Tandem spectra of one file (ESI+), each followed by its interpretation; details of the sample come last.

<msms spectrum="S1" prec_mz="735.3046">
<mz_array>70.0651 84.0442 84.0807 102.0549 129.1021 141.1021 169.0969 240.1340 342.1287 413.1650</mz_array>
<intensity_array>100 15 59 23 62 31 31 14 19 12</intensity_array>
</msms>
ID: C29H48N7O13S+; most likely C29H47N7O13S as [M+H]+. No structure assigned. The selected precursor is its M+1 isotope peak. (p = 0.85). Retention 3.3 min.

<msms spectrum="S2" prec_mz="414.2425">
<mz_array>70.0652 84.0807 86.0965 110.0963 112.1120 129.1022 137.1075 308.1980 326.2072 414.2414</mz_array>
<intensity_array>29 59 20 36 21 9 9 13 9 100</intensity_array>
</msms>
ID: Fragments with one fitting formula: 137.1075 C8H13N2+, 129.1022 C6H13N2O+, 112.1120 C7H14N+, 110.0963 C7H12N+, 86.0965 C5H12N+, 84.0807 C5H10N+, 70.0652 C4H8N+. Retention 3.2 min.

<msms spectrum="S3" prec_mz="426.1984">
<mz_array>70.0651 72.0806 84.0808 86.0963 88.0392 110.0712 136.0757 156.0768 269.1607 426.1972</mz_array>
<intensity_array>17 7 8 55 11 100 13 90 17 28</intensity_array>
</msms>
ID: Ranked ion formulas (unconfirmed): C18H28N5O7+, score 0.45. Fragments with one fitting formula: 156.0768 C6H10N3O2+, 136.0757 C8H10NO+, 110.0712 C5H8N3+, 88.0392 C3H6NO2+, 86.0963 C5H12N+, 84.0808 C5H10N+, 72.0806 C4H10N+, 70.0651 C4H8N+. Retention 3.1 min.

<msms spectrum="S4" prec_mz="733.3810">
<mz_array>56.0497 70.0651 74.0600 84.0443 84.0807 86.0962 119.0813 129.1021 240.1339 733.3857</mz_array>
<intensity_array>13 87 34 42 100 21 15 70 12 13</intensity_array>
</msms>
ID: Fragments with one fitting formula: 129.1021 C6H13N2O+, 119.0813 C4H11N2O2+, 86.0962 C5H12N+, 84.0807 C5H10N+, 84.0443 C4H6NO+, 74.0600 C3H8NO+, 70.0651 C4H8N+, 56.0497 C3H6N+. Retention 3.3 min.

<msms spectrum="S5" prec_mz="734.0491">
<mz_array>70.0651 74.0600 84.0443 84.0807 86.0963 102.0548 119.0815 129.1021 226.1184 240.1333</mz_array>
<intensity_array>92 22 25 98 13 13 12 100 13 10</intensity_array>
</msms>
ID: Fragments with one fitting formula: 129.1021 C6H13N2O+, 119.0815 C4H11N2O2+, 102.0548 C4H8NO2+, 86.0963 C5H12N+, 84.0807 C5H10N+, 84.0443 C4H6NO+, 74.0600 C3H8NO+, 70.0651 C4H8N+. Retention 3.3 min.

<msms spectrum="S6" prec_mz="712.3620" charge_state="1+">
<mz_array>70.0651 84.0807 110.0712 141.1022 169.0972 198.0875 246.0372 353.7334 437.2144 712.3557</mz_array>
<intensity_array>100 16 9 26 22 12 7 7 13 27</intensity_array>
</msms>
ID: Fragments with one fitting formula: 169.0972 C8H13N2O2+, 141.1022 C7H13N2O+, 110.0712 C5H8N3+, 84.0807 C5H10N+, 70.0651 C4H8N+. Retention 3.1 min.

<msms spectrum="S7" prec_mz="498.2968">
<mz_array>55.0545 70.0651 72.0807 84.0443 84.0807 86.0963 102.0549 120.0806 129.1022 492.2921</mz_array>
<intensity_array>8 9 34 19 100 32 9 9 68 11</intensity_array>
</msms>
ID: Fragments with one fitting formula: 129.1022 C6H13N2O+, 120.0806 C8H10N+, 102.0549 C4H8NO2+, 86.0963 C5H12N+, 84.0807 C5H10N+, 84.0443 C4H6NO+, 72.0807 C4H10N+, 70.0651 C4H8N+, 55.0545 C4H7+. Retention 3.1 min.

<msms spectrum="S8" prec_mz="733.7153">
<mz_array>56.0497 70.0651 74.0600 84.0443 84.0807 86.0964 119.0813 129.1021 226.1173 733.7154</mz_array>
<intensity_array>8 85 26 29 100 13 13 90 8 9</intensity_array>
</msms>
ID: Ranked ion formulas (unconfirmed): C47H93N2O3+, score 0.28. Fragments with one fitting formula: 129.1021 C6H13N2O+, 119.0813 C4H11N2O2+, 86.0964 C5H12N+, 84.0807 C5H10N+, 84.0443 C4H6NO+, 74.0600 C3H8NO+, 70.0651 C4H8N+, 56.0497 C3H6N+. Retention 3.3 min.

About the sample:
Sample origin: Mus musculus
MS platform: Q Exactive
Run details: extract: 70% methanol; material: ileum
Data set: BAAT knockout mouse metabolome
MassIVE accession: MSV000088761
